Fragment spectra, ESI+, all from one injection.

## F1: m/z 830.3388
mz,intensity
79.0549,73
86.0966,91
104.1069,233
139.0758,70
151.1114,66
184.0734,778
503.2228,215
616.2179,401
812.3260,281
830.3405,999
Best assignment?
Fragments with one fitting formula: 139.0758 C8H11O2+, 104.1069 C5H14NO+, 86.0966 C5H12N+, 79.0549 C6H7+. Commonly read as 104.1069 (choline), though other structures fit. Formula: undetermined. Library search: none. tR 9.9 min.

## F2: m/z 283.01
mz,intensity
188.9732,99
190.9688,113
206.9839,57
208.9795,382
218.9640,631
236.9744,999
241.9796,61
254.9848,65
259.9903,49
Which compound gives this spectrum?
Likely inorganic or metal-containing ion. Confidence 0.65. tR 13.1 min.

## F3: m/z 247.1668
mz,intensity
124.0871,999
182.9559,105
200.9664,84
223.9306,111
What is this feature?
The ion at 124.0871 would be the monomer if this is a proton-bound dimer. Fragments with one fitting formula: 124.0871 C6H10N3+. Formula: undetermined. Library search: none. tR 13.1 min.

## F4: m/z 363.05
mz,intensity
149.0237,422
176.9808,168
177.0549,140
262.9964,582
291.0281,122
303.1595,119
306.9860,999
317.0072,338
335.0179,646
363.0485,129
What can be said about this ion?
Formula: undetermined. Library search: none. tR 8.9 min.

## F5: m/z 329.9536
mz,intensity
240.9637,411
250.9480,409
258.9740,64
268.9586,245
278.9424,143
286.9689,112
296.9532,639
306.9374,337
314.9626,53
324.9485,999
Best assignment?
Likely inorganic or metal-containing ion. Confidence 0.65. tR 13.2 min.

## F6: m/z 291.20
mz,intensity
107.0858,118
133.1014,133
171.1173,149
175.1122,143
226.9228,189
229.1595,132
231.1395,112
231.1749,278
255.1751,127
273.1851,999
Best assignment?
Formula: undetermined. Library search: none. tR 9.1 min.

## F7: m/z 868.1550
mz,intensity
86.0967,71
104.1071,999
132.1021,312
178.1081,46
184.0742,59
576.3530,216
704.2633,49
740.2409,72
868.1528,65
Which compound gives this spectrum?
Fragments with one fitting formula: 132.1021 C6H14NO2+, 104.1071 C5H14NO+, 86.0967 C5H12N+. Commonly read as 104.1071 (choline), though other structures fit. Formula: undetermined. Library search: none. tR 9.8 min.

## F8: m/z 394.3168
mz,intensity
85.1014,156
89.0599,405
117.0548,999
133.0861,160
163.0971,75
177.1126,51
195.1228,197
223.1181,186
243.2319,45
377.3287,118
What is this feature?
Fragments with one fitting formula: 133.0861 C6H13O3+, 117.0548 C5H9O3+, 89.0599 C4H9O2+, 85.1014 C6H13+. Commonly read as 133.0861 (polyethylene glycol unit), 89.0599 (polyethylene glycol unit), though other structures fit. Formula: undetermined. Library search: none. tR 11.0 min.

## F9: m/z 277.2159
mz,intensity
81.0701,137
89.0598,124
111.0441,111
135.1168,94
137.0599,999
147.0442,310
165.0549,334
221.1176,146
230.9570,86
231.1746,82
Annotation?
Fragments with one fitting formula: 135.1168 C10H15+, 111.0441 C6H7O2+, 89.0598 C4H9O2+, 81.0701 C6H9+. Formula: undetermined. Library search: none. tR 10.0 min.

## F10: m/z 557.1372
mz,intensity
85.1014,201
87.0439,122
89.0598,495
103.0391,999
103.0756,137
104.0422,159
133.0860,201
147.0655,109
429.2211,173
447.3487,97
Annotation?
Fragments with one fitting formula: 147.0655 C6H11O4+, 133.0860 C6H13O3+, 103.0756 C5H11O2+, 103.0391 C4H7O3+, 89.0598 C4H9O2+, 87.0439 C4H7O2+, 85.1014 C6H13+. Commonly read as 133.0860 (polyethylene glycol unit), 89.0598 (polyethylene glycol unit), though other structures fit. Formula: undetermined. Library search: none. tR 10.6 min.

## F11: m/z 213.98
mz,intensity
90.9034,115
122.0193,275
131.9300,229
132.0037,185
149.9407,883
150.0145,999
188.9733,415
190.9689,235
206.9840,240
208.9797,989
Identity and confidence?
Likely inorganic or metal-containing ion. Confidence 0.80. tR 9.7 min.

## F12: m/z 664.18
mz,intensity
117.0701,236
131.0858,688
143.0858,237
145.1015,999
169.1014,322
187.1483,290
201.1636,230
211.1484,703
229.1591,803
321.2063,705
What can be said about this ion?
Fragments with one fitting formula: 169.1014 C13H13+, 145.1015 C11H13+, 143.0858 C11H11+, 131.0858 C10H11+, 117.0701 C9H9+. Formula: undetermined. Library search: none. tR 9.7 min.

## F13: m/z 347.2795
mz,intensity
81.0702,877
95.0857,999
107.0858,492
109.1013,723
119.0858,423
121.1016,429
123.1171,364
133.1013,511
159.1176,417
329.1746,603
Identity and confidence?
Fragments with one fitting formula: 133.1013 C10H13+, 123.1171 C9H15+, 121.1016 C9H13+, 119.0858 C9H11+, 109.1013 C8H13+, 107.0858 C8H11+, 95.0857 C7H11+, 81.0702 C6H9+. Formula: undetermined. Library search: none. tR 8.6 min.

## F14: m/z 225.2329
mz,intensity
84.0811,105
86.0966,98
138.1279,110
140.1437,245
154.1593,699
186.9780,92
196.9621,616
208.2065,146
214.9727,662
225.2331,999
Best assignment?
Fragments with one fitting formula: 154.1593 C10H20N+, 140.1437 C9H18N+, 138.1279 C9H16N+, 86.0966 C5H12N+, 84.0811 C5H10N+. Formula: undetermined. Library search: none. tR 9.3 min.

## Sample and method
Species named by the depositors: Pseudonitzschia
Acquired on: Q-Exactive
Sample: material: coastal seawater dissolved organic matter; setting: coastal seawater site; extract: unfiltered
Project: Pseudonitzschia Metabolomes
